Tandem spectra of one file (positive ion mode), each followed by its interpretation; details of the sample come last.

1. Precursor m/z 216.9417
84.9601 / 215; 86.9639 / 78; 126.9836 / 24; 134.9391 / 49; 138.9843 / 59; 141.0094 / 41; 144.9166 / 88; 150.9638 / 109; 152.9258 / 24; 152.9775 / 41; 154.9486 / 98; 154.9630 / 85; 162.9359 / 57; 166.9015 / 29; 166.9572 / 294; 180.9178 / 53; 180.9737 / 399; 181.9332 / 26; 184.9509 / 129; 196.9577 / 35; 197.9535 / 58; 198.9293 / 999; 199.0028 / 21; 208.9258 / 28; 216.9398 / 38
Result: Likely inorganic or metal-containing ion. (p = 0.80). RT 1311 s.

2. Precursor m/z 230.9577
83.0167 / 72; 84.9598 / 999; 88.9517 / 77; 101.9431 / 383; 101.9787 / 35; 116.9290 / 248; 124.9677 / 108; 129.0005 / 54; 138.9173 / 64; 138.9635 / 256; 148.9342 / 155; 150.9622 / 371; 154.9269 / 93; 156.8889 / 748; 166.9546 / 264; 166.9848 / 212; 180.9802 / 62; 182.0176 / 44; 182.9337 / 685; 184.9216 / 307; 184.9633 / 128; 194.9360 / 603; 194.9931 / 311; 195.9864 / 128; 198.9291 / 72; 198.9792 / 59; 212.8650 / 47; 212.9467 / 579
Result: Neutral losses: H2O to 212.9467, 2 H2O to 194.9360. Formula: undetermined. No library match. RT 1312 s.

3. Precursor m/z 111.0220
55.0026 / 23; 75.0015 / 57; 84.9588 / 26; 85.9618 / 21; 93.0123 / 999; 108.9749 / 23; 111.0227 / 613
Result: CH7N2O2S+; most likely CH6N2O2S as [M+H]+. No structure assigned. (p = 0.81). RT 1316 s.

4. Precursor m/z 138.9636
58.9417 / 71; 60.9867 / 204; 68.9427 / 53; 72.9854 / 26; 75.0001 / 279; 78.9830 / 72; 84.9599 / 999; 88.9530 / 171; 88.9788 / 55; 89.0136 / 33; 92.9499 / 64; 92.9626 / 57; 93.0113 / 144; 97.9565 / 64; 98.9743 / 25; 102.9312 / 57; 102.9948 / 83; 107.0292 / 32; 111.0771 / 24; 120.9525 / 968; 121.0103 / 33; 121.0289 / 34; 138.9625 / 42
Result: Likely inorganic or metal-containing ion. (p = 0.80). RT 1322 s.

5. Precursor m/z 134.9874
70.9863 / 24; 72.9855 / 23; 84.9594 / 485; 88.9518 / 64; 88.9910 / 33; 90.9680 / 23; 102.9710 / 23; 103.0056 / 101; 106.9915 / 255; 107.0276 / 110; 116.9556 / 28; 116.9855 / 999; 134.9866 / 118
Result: Likely inorganic or metal-containing ion. (p = 0.80). RT 1325 s.

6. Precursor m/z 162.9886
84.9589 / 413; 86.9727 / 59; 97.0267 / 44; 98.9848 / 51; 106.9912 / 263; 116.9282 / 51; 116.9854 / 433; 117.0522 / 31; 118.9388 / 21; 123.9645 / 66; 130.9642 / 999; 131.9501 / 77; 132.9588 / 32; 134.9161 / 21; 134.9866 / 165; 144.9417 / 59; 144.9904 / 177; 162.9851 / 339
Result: Likely inorganic or metal-containing ion. (p = 0.80). RT 1327 s.

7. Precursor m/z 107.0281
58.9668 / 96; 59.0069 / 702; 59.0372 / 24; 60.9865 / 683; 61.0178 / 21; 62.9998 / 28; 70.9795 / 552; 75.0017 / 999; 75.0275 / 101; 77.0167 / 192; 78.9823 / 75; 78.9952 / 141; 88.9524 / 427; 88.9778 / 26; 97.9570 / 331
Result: Neutral losses: CH2O to 77.0167, CH4O to 75.0017, C2H6O to 60.9865. Formula: undetermined. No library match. RT 1327 s.

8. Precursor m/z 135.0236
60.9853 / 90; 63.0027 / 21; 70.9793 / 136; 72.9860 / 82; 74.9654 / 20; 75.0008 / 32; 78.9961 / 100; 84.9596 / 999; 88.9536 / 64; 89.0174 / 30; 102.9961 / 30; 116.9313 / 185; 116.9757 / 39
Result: Likely inorganic or metal-containing ion. (p = 0.80). RT 1335 s.

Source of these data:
Acquired on: 6545 Q-TOF LC/MS
Run type: blank
Study: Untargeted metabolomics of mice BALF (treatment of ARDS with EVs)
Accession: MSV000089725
